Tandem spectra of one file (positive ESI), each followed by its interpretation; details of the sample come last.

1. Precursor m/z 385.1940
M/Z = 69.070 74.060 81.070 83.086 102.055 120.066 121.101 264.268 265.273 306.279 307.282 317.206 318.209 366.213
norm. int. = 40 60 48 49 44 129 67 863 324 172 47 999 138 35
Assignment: By mass alone: 121.101 C9H13+, 120.066 C4H10NO3+, 74.060 C3H8NO+. Formula: undetermined. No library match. Retention time: 7.4 min.

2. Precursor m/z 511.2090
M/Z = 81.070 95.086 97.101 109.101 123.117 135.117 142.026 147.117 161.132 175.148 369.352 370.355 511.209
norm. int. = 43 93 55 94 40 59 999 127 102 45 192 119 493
assignment = [C6H9+] [C7H11+] [C7H13+] [C8H13+] - [C10H15+] [C6H6O4+•] [C11H15+] [C12H17+] [C13H19+] - - [C30H32NaO6+ precursor]
Assignment: Ion formula probably C30H32NaO6+. A better scan would help confirm this. Estimated probability 0.87. Retention time: 7.4 min.

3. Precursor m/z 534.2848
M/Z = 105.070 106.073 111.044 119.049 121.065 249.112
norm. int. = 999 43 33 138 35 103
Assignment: Ranked ion formulas (unconfirmed): C32H40NO6+ 0.80. Assuming C32H40NO6+: fragments: 249.112 C14H17O4+, 119.049 C8H7O+, 105.070 C8H9+. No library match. Retention time: 7.4 min.
